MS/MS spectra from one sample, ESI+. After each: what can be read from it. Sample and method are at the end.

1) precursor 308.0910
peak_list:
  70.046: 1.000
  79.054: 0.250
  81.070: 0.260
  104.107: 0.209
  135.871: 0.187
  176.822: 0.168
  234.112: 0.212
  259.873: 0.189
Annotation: By mass alone: 104.107 C5H14NO+, 81.070 C6H9+, 79.054 C6H7+. Often a marker: 104.107 (choline); isomers are possible. Formula: undetermined. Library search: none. Observed at 285 s.

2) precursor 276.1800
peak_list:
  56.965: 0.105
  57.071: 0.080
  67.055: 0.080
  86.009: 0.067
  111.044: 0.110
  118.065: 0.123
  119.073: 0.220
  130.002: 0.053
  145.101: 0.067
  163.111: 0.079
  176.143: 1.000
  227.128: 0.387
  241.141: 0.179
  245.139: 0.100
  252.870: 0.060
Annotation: Ion formula probably C13H26NO5+. This scan alone may not settle the call. Observed at 286 s.
Peak assignments: m/z 57.071 C4H9+ | m/z 67.055 C5H7+ | m/z 111.044 C6H7O2+ loss of C7H19NO3 | m/z 118.065 C8H8N+ loss of C5H18O5 | m/z 145.101 C11H13+ loss of C2H13NO5 | m/z 163.111 C11H15O+ loss of C2H11NO4 | m/z 176.143 C12H18N+ loss of CH8O5 | m/z 227.128 C12H19O4+ loss of CH7NO | m/z 245.139 C12H21O5+ loss of CH5N

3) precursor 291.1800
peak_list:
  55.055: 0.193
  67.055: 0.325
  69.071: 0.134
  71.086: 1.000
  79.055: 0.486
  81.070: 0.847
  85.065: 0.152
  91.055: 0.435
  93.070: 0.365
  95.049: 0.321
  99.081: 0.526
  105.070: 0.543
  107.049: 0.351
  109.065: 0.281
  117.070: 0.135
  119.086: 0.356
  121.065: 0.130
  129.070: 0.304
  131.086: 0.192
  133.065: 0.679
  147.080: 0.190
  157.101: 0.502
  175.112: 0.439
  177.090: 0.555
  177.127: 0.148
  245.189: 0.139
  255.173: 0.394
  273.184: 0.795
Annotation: Ion C14H27O6+, likely [M+H]+ of C14H26O6; structure open. This scan alone may not settle the call. Observed at 286 s.
Possible structures for C14H26O6 [M+H]+ (probability): 0.42 6-[2-(2-butoxyethoxy)ethoxy]-6-oxohexanoic acid, CCCCOCCOCCOC(=O)CCCCC(=O)O | 0.58 not listed
Peak assignments: m/z 55.055 C4H7+ | m/z 67.055 C5H7+ | m/z 69.071 C5H9+ | m/z 71.086 C5H11+ | m/z 79.055 C6H7+ | m/z 81.070 C6H9+ | m/z 85.065 C5H9O+ | m/z 91.055 C7H7+ | m/z 93.070 C7H9+ loss of C7H18O6 | m/z 95.049 C6H7O+ loss of C8H20O5 | m/z 99.081 C6H11O+ loss of C8H16O5 | m/z 105.070 C8H9+ loss of C6H18O6 | m/z 107.049 C7H7O+ loss of C7H20O5 | m/z 109.065 C7H9O+ loss of C7H18O5 | m/z 117.070 C9H9+ loss of C5H18O6 | m/z 119.086 C9H11+ loss of C5H16O6 | m/z 121.065 C8H9O+ loss of C6H18O5 | m/z 129.070 C10H9+ loss of C4H18O6 | m/z 131.086 C10H11+ loss of C4H16O6 | m/z 133.065 C9H9O+ loss of C5H18O5 | m/z 147.080 C10H11O+ loss of C4H16O5 | m/z 157.101 C12H13+ loss of C2H14O6 | m/z 175.112 C12H15O+ loss of C2H12O5 | m/z 177.090 C11H13O2+ loss of C3H14O4 | m/z 177.127 C12H17O+ loss of C2H10O5

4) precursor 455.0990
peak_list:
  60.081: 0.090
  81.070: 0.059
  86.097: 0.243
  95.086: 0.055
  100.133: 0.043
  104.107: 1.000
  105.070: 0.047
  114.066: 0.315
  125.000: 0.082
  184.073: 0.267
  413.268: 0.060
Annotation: By mass alone: 104.107 C5H14NO+, 95.086 C7H11+, 86.097 C5H12N+, 81.070 C6H9+, 60.081 C3H10N+. Often a marker: 104.107 (choline); isomers are possible. Formula: undetermined. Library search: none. Observed at 287 s.

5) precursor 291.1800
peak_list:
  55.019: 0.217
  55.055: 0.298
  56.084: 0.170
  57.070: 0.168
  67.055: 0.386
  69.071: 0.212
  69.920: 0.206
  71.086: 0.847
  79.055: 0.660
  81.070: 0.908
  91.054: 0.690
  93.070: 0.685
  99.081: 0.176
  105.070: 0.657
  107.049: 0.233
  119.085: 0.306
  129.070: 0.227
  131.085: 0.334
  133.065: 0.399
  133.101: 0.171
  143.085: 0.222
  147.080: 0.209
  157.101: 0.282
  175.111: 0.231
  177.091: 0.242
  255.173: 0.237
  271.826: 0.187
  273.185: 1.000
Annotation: Ion formula probably C14H27O6+. Observed at 288 s.
Peak assignments: m/z 55.019 C3H3O+ | m/z 55.055 C4H7+ | m/z 57.070 C4H9+ | m/z 67.055 C5H7+ | m/z 69.071 C5H9+ | m/z 71.086 C5H11+ | m/z 79.055 C6H7+ | m/z 81.070 C6H9+ | m/z 91.054 C7H7+ | m/z 93.070 C7H9+ loss of C7H18O6 | m/z 99.081 C6H11O+ loss of C8H16O5 | m/z 105.070 C8H9+ loss of C6H18O6 | m/z 107.049 C7H7O+ loss of C7H20O5 | m/z 119.085 C9H11+ loss of C5H16O6 | m/z 129.070 C10H9+ loss of C4H18O6 | m/z 131.085 C10H11+ loss of C4H16O6 | m/z 133.065 C9H9O+ loss of C5H18O5 | m/z 133.101 C10H13+ loss of C4H14O6 | m/z 143.085 C11H11+ loss of C3H16O6 | m/z 147.080 C10H11O+ loss of C4H16O5 | m/z 157.101 C12H13+ loss of C2H14O6 | m/z 175.111 C12H15O+ loss of C2H12O5 | m/z 177.091 C11H13O2+ loss of C3H14O4

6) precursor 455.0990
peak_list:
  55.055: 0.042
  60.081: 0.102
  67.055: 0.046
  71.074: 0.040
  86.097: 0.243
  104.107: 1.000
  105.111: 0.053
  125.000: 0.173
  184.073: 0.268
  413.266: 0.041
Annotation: By mass alone: 104.107 C5H14NO+, 86.097 C5H12N+, 60.081 C3H10N+. Often a marker: 104.107 (choline); isomers are possible. Formula: undetermined. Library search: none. Observed at 288 s.

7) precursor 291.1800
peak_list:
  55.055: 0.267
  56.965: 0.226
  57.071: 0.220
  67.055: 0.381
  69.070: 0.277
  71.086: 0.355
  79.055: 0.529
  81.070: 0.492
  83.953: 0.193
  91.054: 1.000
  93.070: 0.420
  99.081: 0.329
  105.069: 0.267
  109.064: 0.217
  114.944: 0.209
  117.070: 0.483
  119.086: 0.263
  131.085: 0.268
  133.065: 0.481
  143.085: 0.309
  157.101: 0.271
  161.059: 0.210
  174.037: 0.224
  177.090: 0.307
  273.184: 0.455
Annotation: Ion C14H27O6+, likely [M+H]+ of C14H26O6; structure open. This scan alone may not settle the call. Observed at 289 s.
Possible structures for C14H26O6 [M+H]+ (probability): 0.42 6-[2-(2-butoxyethoxy)ethoxy]-6-oxohexanoic acid, CCCCOCCOCCOC(=O)CCCCC(=O)O | 0.58 not listed
Peak assignments: m/z 55.055 C4H7+ | m/z 57.071 C4H9+ | m/z 67.055 C5H7+ | m/z 69.070 C5H9+ | m/z 71.086 C5H11+ | m/z 79.055 C6H7+ | m/z 81.070 C6H9+ | m/z 91.054 C7H7+ | m/z 93.070 C7H9+ loss of C7H18O6 | m/z 99.081 C6H11O+ loss of C8H16O5 | m/z 105.069 C8H9+ loss of C6H18O6 | m/z 109.064 C7H9O+ loss of C7H18O5 | m/z 117.070 C9H9+ loss of C5H18O6 | m/z 119.086 C9H11+ loss of C5H16O6 | m/z 131.085 C10H11+ loss of C4H16O6 | m/z 133.065 C9H9O+ loss of C5H18O5 | m/z 143.085 C11H11+ loss of C3H16O6 | m/z 157.101 C12H13+ loss of C2H14O6 | m/z 177.090 C11H13O2+ loss of C3H14O4

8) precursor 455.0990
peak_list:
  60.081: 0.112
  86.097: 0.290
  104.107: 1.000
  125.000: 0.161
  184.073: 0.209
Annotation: By mass alone: 104.107 C5H14NO+, 86.097 C5H12N+, 60.081 C3H10N+. Often a marker: 104.107 (choline); isomers are possible. Formula: undetermined. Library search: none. Observed at 289 s.

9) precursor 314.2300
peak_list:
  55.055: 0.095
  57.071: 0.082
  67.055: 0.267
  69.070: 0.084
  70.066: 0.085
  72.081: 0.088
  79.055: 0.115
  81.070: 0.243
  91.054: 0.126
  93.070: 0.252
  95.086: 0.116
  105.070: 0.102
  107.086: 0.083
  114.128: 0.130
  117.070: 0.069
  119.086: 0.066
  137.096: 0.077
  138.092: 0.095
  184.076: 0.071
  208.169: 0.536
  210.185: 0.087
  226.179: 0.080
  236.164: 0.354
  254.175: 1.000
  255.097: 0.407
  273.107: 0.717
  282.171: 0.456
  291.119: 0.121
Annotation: Ion formula probably C17H32NO4+. This scan alone may not settle the call. Observed at 292 s.
Peak assignments: m/z 55.055 C4H7+ | m/z 57.071 C4H9+ | m/z 67.055 C5H7+ | m/z 69.070 C5H9+ | m/z 70.066 C4H8N+ | m/z 72.081 C4H10N+ | m/z 79.055 C6H7+ | m/z 81.070 C6H9+ | m/z 91.054 C7H7+ | m/z 93.070 C7H9+ | m/z 95.086 C7H11+ | m/z 105.070 C8H9+ | m/z 107.086 C8H11+ | m/z 114.128 C7H16N+ | m/z 117.070 C9H9+ loss of C8H23NO4 | m/z 119.086 C9H11+ loss of C8H21NO4 | m/z 137.096 C9H13O+ loss of C8H19NO3 | m/z 138.092 C8H12NO+ loss of C9H20O3 | m/z 208.169 C13H22NO+ loss of C4H10O3 | m/z 210.185 C13H24NO+ loss of C4H8O3 | m/z 226.179 C13H24NO2+ loss of C4H8O2 | m/z 236.164 C14H22NO2+ loss of C3H10O2 | m/z 254.175 C14H24NO3+ loss of C3H8O

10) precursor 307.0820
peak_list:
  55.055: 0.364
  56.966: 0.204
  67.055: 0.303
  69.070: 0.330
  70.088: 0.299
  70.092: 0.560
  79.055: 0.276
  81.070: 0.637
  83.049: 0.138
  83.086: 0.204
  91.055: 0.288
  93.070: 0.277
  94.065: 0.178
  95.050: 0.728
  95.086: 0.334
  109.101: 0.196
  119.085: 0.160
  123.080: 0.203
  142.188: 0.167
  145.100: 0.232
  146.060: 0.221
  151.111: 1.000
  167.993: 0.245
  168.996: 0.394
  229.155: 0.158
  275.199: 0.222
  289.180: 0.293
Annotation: Ion formula probably C16H11N4O3+. The call may need more than this one scan. Observed at 292 s.

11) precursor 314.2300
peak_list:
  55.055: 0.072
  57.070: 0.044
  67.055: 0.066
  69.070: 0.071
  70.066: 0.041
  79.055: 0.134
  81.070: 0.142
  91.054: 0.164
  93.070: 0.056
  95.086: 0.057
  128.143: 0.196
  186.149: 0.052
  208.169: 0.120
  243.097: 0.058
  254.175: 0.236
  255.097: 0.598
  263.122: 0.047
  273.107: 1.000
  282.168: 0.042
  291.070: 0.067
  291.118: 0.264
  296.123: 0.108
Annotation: Ion formula probably C17H32NO4+. This scan alone may not settle the call. Some main peaks are unassigned, so the spectrum may be mixed. Observed at 293 s.

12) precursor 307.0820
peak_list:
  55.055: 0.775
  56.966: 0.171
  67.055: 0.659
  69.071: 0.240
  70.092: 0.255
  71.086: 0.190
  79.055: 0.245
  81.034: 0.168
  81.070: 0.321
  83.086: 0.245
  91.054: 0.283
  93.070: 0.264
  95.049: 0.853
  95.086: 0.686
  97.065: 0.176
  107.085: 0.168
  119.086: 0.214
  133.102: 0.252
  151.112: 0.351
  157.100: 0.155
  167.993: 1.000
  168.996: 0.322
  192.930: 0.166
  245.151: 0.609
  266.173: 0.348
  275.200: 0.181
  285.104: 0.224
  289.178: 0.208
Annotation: Ion formula probably C16H11N4O3+. The call may need more than this one scan. Observed at 294 s.

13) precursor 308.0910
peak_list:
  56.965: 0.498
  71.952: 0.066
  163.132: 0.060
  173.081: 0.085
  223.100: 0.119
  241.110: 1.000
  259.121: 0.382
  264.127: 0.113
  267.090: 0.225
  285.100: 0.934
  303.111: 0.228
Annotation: Reads as metal adduct ion. Observed at 294 s.

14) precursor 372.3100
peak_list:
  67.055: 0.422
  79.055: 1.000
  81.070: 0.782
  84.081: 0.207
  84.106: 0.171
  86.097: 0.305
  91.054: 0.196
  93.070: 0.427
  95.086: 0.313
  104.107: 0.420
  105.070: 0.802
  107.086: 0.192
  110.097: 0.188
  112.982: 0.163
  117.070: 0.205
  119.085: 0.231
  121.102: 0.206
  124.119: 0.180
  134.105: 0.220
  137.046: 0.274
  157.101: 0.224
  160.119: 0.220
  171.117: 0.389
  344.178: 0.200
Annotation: Composition C21H42NO4+; not identified further. This scan alone may not settle the call. Observed at 294 s.
Peak assignments: m/z 67.055 C5H7+ | m/z 79.055 C6H7+ | m/z 81.070 C6H9+ | m/z 84.081 C5H10N+ | m/z 86.097 C5H12N+ | m/z 91.054 C7H7+ | m/z 93.070 C7H9+ | m/z 95.086 C7H11+ | m/z 104.107 C5H14NO+ | m/z 105.070 C8H9+ | m/z 107.086 C8H11+ | m/z 110.097 C7H12N+ | m/z 117.070 C9H9+ | m/z 119.085 C9H11+ | m/z 121.102 C9H13+ | m/z 157.101 C12H13+ | m/z 171.117 C13H15+

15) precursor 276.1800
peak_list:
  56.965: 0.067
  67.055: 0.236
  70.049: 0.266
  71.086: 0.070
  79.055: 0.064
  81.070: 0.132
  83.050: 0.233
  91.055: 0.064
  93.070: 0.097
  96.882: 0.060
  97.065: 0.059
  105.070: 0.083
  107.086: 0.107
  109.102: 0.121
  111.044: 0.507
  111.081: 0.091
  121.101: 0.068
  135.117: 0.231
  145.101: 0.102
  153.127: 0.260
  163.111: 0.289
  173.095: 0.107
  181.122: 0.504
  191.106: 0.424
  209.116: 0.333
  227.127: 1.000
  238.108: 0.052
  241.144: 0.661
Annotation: Ion formula probably C13H26NO5+. This scan alone may not settle the call. Observed at 295 s.
Peak assignments: m/z 67.055 C5H7+ | m/z 71.086 C5H11+ | m/z 79.055 C6H7+ loss of C7H19NO5 | m/z 81.070 C6H9+ loss of C7H17NO5 | m/z 83.050 C5H7O+ loss of C8H19NO4 | m/z 91.055 C7H7+ loss of C6H19NO5 | m/z 93.070 C7H9+ loss of C6H17NO5 | m/z 97.065 C6H9O+ loss of C7H17NO4 | m/z 105.070 C8H9+ loss of C5H17NO5 | m/z 107.086 C8H11+ loss of C5H15NO5 | m/z 109.102 C8H13+ loss of C5H13NO5 | m/z 111.044 C6H7O2+ loss of C7H19NO3 | m/z 111.081 C7H11O+ loss of C6H15NO4 | m/z 121.101 C9H13+ loss of C4H13NO5 | m/z 135.117 C10H15+ loss of C3H11NO5 | m/z 145.101 C11H13+ loss of C2H13NO5 | m/z 153.127 C10H17O+ loss of C3H9NO4 | m/z 163.111 C11H15O+ loss of C2H11NO4 | m/z 173.095 C12H13O+ loss of CH13NO4 | m/z 181.122 C11H17O2+ loss of C2H9NO3 | m/z 191.106 C12H15O2+ loss of CH11NO3 | m/z 209.116 C12H17O3+ loss of CH9NO2 | m/z 227.127 C12H19O4+ loss of CH7NO | m/z 241.144 C13H21O4+ loss of H2O + NH3

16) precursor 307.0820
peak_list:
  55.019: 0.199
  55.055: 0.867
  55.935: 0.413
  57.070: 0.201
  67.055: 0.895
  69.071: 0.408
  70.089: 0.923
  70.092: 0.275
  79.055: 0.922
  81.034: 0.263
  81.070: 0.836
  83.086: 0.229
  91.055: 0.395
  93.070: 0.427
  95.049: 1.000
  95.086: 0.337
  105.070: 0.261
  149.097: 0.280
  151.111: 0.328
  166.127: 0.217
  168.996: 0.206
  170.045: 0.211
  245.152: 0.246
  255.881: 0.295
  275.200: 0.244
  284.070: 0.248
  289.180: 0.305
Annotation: By mass alone: 95.086 C7H11+, 93.070 C7H9+, 91.055 C7H7+, 83.086 C6H11+, 81.070 C6H9+, 79.055 C6H7+, 69.071 C5H9+, 67.055 C5H7+, 57.070 C4H9+, 55.055 C4H7+, 55.019 C3H3O+. Often a marker: 91.055 (benzyl or tropylium); isomers are possible. Formula: undetermined. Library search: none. Observed at 295 s.

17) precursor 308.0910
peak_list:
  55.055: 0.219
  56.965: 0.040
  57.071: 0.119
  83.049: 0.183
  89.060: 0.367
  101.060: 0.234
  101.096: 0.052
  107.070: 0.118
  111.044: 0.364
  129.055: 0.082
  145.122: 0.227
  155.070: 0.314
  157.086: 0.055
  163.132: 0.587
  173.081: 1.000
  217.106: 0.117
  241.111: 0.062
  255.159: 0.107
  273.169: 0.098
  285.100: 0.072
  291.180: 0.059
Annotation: By mass alone: 107.070 C4H11O3+, 89.060 C4H9O2+, 57.071 C4H9+, 55.055 C4H7+. Often a marker: 89.060 (polyethylene glycol unit); isomers are possible. Tentative formulas, best first: C10H18N3O6S+ 0.14. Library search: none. Observed at 296 s.

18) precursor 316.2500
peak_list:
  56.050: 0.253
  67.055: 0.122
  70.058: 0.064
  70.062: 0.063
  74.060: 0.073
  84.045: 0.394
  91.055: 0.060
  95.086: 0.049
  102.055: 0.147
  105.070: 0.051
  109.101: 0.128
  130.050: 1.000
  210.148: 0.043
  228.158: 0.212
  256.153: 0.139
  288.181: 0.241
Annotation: Ion formula probably C17H34NO4+. This scan alone may not settle the call. Observed at 296 s.
Peak assignments: m/z 56.050 C3H6N+ | m/z 67.055 C5H7+ | m/z 74.060 C3H8NO+ | m/z 84.045 C4H6NO+ | m/z 91.055 C7H7+ | m/z 95.086 C7H11+ | m/z 102.055 C4H8NO2+ | m/z 105.070 C8H9+ | m/z 109.101 C8H13+ | m/z 130.050 C5H8NO3+ loss of C12H26O | m/z 228.158 C12H22NO3+ loss of C5H12O

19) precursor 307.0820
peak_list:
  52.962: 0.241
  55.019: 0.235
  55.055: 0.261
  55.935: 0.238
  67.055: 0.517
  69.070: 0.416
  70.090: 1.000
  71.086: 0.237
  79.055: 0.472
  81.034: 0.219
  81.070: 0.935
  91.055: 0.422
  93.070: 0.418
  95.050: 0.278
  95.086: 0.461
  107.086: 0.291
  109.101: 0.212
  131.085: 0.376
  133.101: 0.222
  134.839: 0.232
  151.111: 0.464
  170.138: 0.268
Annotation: Ion formula probably C16H11N4O3+. The call may need more than this one scan. Observed at 297 s.

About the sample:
Source: Papio
Instrument: Q Exactive
Preparation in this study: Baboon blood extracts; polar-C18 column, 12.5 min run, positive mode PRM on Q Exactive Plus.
Material: blood
Method: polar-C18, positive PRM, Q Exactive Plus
Study: Massive UTEP BB Pos PRM 04192019
Repository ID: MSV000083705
